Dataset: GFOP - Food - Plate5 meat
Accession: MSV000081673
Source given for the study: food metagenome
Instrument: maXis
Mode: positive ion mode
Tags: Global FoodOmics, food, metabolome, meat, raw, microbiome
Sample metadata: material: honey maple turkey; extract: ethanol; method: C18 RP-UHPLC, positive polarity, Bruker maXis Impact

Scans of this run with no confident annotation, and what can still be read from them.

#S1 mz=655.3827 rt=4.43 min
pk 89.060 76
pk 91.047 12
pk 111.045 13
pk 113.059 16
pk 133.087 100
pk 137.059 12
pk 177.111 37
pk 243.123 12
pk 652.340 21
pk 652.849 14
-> Small ions: 89.060 C4H9O2+. Often a marker: 89.060 (polyethylene glycol unit); isomers are possible. No confident formula. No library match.

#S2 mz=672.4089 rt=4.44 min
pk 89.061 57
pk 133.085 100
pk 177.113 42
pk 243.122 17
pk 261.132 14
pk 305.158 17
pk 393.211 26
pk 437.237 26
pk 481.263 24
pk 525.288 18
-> Small ions: 89.061 C4H9O2+. Often a marker: 89.061 (polyethylene glycol unit); isomers are possible. No confident formula. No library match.

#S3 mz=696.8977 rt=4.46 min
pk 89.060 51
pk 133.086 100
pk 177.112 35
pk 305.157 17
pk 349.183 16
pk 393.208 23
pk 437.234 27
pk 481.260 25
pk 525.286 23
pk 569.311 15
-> Small ions: 89.060 C4H9O2+. Often a marker: 89.060 (polyethylene glycol unit); isomers are possible. No confident formula. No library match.

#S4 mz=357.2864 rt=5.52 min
pk 112.088 19 <C5H10N3+>
pk 115.087 8 <C5H11N2O+>
pk 144.101 37 <C7H14NO2+>
pk 158.093 25 <C6H12N3O2+>
pk 172.169 9 <C10H22NO+ (*NC(=O)CCCCCCCCC)>
pk 186.124 100 <C8H16N3O2+ (*C(CCCN=C(N)N)C(=O)OCC)>
pk 187.127 10
pk 298.235 28
pk 340.259 25 <C18H34N3O3+ loss of NH3>
pk 357.286 74 <C18H37N4O3+ precursor>
-> Likely CCCCCCCCCC(=O)NC(CCCN=C(N)N)C(=O)OCC (C18H36N4O3, [M+H]+).
Candidates for C18H36N4O3 [M+H]+, with the chance of each: CCCCCCCCCC(=O)NC(CCCN=C(N)N)C(=O)OCC: 78% | something else: 22%

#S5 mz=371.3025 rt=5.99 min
pk 70.066 7 <C4H8N+>
pk 112.086 12
pk 130.086 36 <C6H12NO2+>
pk 155.079 10
pk 172.107 100 <C7H14N3O2+>
pk 173.111 7
pk 189.134 7 <C7H17N4O2+>
pk 312.253 41 <C18H34NO3+ loss of CH5N3>
pk 354.271 24
pk 371.302 87 <C19H39N4O3+ precursor>
-> [M+H]+ of C19H38N4O3; probably CCCCCCCCCCCC(=O)NC(CCCN=C(N)N)C(=O)OC or a near isomer. Class: Carboxylic acids and derivatives.
Candidates for C19H38N4O3 [M+H]+, with the chance of each: CCCCCCCCCCCC(=O)NC(CCCN=C(N)N)C(=O)OC: 74% | something else: 26%

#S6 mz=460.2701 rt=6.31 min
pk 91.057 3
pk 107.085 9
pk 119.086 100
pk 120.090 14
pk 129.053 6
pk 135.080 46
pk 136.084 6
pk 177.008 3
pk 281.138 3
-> Small ions: 119.086 C9H11+, 107.085 C8H11+. No confident formula. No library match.

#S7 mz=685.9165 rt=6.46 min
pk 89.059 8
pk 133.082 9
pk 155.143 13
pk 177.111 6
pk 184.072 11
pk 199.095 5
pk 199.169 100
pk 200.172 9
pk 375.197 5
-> Small ions: 155.143 C10H19O+, 89.059 C4H9O2+. No confident formula. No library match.

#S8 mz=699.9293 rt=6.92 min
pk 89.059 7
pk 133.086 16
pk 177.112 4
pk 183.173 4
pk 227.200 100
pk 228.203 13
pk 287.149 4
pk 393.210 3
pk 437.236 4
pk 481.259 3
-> Small ions: 133.086 C6H13O3+, 89.059 C4H9O2+. Often a marker: 133.086 (polyethylene glycol unit); isomers are possible. No confident formula. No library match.
